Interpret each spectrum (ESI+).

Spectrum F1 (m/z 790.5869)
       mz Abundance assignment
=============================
  57.0706      0.02
  67.0548      0.03
  69.0704      0.02
  71.0860      0.02
  73.0653      0.02
  79.0547      0.03
  81.0703      0.03
  86.0968      0.05
  87.0444      0.15 C4H7O2+
  89.0600      1.00 C4H9O2+
  91.0545      0.04
  93.0702      0.02
  95.0859      0.02
 105.0700      0.01
 117.0910      0.02
 124.9998      0.04
 130.0862      0.03
 131.0703      0.04 C6H11O3+
 133.0858      0.64
 175.0963      0.03
 177.1119      0.26
 184.0731      0.17 C9H12O4+•
 221.1379      0.05 C10H21O5+
 265.1640      0.02
 283.1744      0.03
 309.1900      0.02
 591.3579      0.09 C26H55O14+
 649.5174      0.09
Assignment: Likely formula C39H80O14 ([M+NH4]+, ion C39H84NO14+). Likely class: Organooxygen compounds. Confidence 0.75. Observed at 209 s.
Structure candidates for C39H80O14 [M+NH4]+, most likely first: CCCCCCCCCCCCCOCCOCCOCCOCCOCCOCCOCCOCCOCCOCCOCCOCCOCCO (30%); CCCCCCCCCCCC(C)OCCOCCOCCOCCOCCOCCOCCOCCOCCOCCOCCOCCOCCO (in silico) (4%); CC(C)CCCCCCCCCCOCCOCCOCCOCCOCCOCCOCCOCCOCCOCCOCCOCCOCCO (4%); something else (62%)

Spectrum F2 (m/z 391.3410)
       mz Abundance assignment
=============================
  57.0706      0.05   C4H9+
  71.0861      0.04  C5H11+
  85.1015      0.01
  87.0447      0.01
  89.0601      1.00
 107.0705      0.07 C4H11O3+
 130.0863      0.02
 133.0859      0.42
 149.0233      0.08
 151.0964      0.07 C6H15O4+
 177.1119      0.07
 195.1226      0.84 C8H19O5+
Assignment: [M+H]+ of C22H46O5; probably 2-[2-[2-(2-tetradecoxyethoxy)ethoxy]ethoxy]ethanol, CCCCCCCCCCCCCCOCCOCCOCCOCCO or a near isomer. Likely class: Organooxygen compounds. Confidence 0.72. Observed at 210 s.
Structure candidates for C22H46O5 [M+H]+, most likely first: 2-[2-[2-(2-tetradecoxyethoxy)ethoxy]ethoxy]ethanol, CCCCCCCCCCCCCCOCCOCCOCCOCCO (72%); something else (28%)

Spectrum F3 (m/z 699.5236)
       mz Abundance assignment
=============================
  57.0706      0.01
  71.0860      0.01
  73.0653      0.02
  87.0445      0.10 C4H7O2+
  89.0601      1.00 C4H9O2+
 107.0706      0.01
 117.0911      0.01
 130.0862      0.03
 131.0703      0.03
 133.0859      0.61
 175.0963      0.02
 177.1120      0.19
 221.1380      0.03
 283.1743      0.01
 503.3050      0.03
Assignment: Tentatively CCCCCCCCCCCCCCOCCOCCOCCOCCOCCOCCOCCOCCOCCOCCOCCO or a related isomer (C36H74O12, [M+H]+). Likely class: Organooxygen compounds. Confidence 0.60. Observed at 210 s.
Structure candidates for C36H74O12 [M+H]+, most likely first: CCCCCCCCCCCCCCOCCOCCOCCOCCOCCOCCOCCOCCOCCOCCOCCO (60%); something else (40%)

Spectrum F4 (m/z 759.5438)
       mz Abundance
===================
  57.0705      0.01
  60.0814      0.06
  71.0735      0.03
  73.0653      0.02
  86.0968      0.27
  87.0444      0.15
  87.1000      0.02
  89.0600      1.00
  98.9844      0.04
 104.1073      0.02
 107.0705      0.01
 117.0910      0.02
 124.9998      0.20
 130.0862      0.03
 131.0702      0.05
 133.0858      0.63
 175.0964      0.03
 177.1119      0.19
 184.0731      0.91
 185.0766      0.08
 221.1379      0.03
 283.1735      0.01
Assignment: Small ions: 89.0600 C4H9O2+, 87.0444 C4H7O2+, 86.0968 C5H12N+, 60.0814 C3H10N+. No formula scored well. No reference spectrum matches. Observed at 211 s.

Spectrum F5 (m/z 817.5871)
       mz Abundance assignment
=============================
  57.0706      0.01
  71.0860      0.01
  73.0653      0.03
  86.0968      0.02
  87.0445      0.18 C4H7O2+
  89.0601      1.00 C4H9O2+
 107.0705      0.01
 117.0910      0.02
 124.9997      0.01
 130.0862      0.04
 131.0702      0.05 C6H11O3+
 133.0858      0.61
 175.0963      0.03
 177.1119      0.18
 184.0732      0.06
 221.1380      0.03
 283.1743      0.01
Assignment: Tentatively CCCCCCCCCCCCCOCCOCCOCCOCCOCCOCCOCCOCCOCCOCCOCCOCCOCCOCCO or a related isomer (C41H84O15, [M+H]+). Confidence 0.54. Observed at 211 s.
Structure candidates for C41H84O15 [M+H]+, most likely first: CCCCCCCCCCCCCOCCOCCOCCOCCOCCOCCOCCOCCOCCOCCOCCOCCOCCOCCO (54%); something else (46%)

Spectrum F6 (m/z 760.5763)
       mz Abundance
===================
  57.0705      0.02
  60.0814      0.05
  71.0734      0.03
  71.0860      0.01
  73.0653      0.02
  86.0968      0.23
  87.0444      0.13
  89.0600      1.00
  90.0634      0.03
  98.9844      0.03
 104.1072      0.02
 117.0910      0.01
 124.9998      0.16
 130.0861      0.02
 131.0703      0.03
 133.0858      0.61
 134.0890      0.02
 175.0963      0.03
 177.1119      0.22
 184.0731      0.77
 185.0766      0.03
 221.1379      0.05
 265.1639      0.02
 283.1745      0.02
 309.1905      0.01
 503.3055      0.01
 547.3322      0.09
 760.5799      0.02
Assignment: Small ions: 89.0600 C4H9O2+, 87.0444 C4H7O2+, 86.0968 C5H12N+, 60.0814 C3H10N+. No formula scored well. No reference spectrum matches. Observed at 212 s.

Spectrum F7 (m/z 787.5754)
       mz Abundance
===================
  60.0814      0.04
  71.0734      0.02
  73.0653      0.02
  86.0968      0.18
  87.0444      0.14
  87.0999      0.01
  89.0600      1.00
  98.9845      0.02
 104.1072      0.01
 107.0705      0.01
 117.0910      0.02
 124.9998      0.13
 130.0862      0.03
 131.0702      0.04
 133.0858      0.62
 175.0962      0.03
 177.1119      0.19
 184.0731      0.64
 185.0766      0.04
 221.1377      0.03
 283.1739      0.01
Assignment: Small ions: 89.0600 C4H9O2+, 87.0444 C4H7O2+, 86.0968 C5H12N+. No formula scored well. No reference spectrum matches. Observed at 213 s.

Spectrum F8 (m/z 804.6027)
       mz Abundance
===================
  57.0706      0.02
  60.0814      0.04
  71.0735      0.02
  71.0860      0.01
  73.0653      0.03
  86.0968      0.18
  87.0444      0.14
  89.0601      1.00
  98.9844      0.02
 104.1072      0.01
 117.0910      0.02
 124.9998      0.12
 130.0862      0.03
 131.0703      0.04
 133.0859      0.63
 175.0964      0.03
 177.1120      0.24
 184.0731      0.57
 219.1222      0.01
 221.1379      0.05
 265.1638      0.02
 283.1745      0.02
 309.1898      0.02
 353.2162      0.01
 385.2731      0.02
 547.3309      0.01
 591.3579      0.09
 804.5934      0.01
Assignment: Small ions: 89.0601 C4H9O2+, 87.0444 C4H7O2+, 86.0968 C5H12N+. No formula scored well. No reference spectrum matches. Observed at 215 s.

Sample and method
Organism: Mus musculus infected with Trypanosoma cruzi
Acquired on: q-exactive plus
Sample: treatment: Trypanosoma cruzi infection; material: left ventricle, inner wall; health: chronic Chagas disease
Title: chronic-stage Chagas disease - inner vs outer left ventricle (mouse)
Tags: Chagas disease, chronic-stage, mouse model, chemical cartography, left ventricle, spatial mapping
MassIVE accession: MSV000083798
